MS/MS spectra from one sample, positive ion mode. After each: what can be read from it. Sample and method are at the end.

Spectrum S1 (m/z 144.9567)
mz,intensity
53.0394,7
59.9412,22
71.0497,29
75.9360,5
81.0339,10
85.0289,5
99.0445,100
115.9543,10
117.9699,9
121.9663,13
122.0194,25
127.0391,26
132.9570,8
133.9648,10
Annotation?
Unassigned. Elutes at 110 s.

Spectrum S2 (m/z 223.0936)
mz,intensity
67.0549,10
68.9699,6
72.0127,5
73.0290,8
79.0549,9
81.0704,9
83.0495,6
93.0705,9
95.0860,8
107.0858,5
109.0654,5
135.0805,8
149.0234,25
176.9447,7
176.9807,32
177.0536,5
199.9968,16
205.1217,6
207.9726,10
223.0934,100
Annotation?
Ion formula probably C10H16NaO4+. Another ion of the same compound would help confirm this. Elutes at 107 s.

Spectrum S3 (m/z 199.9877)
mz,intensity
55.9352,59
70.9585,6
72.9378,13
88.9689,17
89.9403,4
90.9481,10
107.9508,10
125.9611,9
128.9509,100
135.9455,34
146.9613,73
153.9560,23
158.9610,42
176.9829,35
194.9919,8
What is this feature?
Reads as inorganic or metal-containing ion. Elutes at 106 s.

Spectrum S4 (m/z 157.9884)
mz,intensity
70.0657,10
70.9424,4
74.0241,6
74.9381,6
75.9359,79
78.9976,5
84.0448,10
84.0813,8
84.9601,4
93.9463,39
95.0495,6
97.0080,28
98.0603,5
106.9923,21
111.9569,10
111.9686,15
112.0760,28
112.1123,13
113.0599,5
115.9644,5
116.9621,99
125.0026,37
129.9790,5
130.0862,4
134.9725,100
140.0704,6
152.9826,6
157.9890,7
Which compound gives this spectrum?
No annotation. Elutes at 107 s.

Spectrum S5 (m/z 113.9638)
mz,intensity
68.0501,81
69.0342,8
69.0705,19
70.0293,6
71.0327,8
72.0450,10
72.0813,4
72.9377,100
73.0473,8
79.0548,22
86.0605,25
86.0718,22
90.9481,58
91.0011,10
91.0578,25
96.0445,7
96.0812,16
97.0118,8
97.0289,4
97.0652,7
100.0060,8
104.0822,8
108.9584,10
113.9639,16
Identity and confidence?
Likely iron adduct ion: FeC2H4NO+. Elutes at 108 s.

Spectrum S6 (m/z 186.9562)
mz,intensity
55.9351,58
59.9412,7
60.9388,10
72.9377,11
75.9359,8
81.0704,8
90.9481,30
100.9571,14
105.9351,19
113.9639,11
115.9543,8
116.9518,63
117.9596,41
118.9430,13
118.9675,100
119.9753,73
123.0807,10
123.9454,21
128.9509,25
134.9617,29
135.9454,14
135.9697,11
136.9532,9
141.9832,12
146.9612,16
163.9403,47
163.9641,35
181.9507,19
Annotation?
Reads as inorganic or metal-containing ion. Elutes at 113 s.

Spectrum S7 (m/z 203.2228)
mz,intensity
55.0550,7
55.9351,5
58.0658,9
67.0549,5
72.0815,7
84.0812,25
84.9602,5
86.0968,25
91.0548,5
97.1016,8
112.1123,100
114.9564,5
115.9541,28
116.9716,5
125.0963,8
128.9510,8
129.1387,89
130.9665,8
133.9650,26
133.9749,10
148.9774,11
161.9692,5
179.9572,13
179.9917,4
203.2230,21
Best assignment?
Ion formula C10H27N4+; adduct and structure open. Much of the strong signal is not assigned to this ion. Elutes at 108 s.

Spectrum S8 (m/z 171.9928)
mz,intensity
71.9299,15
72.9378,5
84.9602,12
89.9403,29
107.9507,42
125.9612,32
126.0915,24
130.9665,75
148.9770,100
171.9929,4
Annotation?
Reads as inorganic or metal-containing ion. Elutes at 114 s.

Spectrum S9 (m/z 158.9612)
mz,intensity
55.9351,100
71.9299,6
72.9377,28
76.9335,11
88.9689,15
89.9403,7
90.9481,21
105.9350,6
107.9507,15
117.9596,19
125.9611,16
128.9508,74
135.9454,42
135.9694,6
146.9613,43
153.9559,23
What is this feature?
Reads as inorganic or metal-containing ion. Elutes at 114 s.

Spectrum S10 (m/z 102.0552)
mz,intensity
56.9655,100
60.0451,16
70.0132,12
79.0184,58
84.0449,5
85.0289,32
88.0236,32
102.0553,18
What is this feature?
Ion formula probably C4H8NO2+. Much of the strong signal is not assigned to this ion. Elutes at 108 s.

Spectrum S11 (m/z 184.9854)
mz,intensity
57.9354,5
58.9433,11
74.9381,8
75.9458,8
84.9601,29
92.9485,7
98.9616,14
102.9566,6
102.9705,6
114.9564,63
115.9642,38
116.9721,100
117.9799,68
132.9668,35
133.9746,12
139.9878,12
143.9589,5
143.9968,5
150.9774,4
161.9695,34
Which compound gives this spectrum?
Reads as inorganic or metal-containing ion. Elutes at 109 s.

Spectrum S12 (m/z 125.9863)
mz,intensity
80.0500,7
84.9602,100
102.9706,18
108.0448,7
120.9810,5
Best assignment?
Likely calcium adduct ion: CaC3H4NO2+. Elutes at 104 s.

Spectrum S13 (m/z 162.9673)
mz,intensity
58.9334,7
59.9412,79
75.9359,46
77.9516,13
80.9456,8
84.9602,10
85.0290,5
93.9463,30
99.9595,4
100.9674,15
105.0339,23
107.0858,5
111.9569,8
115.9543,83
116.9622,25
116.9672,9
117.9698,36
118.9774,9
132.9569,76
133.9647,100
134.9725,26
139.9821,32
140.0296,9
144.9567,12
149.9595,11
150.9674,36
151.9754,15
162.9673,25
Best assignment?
Reads as inorganic or metal-containing ion. Elutes at 114 s.

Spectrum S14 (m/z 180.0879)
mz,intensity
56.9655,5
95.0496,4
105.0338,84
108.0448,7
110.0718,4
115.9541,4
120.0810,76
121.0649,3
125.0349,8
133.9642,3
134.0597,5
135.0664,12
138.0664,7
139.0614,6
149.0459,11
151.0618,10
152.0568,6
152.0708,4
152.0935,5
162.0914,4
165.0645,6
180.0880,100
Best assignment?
Ion formula probably C7H10N5O+. This spectrum alone may not be enough to confirm it. Elutes at 107 s.

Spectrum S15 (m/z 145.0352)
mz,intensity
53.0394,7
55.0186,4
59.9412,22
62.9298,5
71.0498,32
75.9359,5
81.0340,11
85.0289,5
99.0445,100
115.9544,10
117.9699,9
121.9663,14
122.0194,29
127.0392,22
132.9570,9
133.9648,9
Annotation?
No confident match or formula. Elutes at 111 s.

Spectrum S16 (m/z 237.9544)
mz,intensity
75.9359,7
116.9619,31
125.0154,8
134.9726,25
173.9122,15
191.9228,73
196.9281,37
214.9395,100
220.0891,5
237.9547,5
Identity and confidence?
Reads as inorganic or metal-containing ion. Elutes at 107 s.

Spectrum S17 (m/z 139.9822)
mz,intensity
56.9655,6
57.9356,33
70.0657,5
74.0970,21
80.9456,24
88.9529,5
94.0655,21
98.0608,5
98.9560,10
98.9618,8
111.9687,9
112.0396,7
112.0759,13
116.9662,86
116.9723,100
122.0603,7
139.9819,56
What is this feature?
Reads as inorganic or metal-containing ion. Elutes at 113 s.

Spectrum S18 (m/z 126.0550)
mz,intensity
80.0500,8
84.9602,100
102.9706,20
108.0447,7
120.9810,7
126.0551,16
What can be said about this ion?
Ion formula C6H8NO2+; adduct and structure open. Much of the strong signal is not assigned to this ion. Elutes at 112 s.

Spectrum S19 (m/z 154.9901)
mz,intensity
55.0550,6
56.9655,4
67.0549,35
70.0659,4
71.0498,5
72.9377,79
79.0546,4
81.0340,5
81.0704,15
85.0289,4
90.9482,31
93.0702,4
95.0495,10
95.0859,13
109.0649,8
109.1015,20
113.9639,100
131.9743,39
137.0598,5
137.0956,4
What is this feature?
Likely iron adduct ion: FeC4H7N2O+. Elutes at 108 s.

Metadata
Species: Golden Syrian hamster
Instrument: Q Exactive Plus
Study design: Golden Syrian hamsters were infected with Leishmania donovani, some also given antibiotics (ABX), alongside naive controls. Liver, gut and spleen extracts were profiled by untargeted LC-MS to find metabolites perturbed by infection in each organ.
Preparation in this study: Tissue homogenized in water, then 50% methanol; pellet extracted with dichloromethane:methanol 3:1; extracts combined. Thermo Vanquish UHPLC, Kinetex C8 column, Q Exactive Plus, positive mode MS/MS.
Treatment: antibiotics
Material: liver
Health: uninfected
Method: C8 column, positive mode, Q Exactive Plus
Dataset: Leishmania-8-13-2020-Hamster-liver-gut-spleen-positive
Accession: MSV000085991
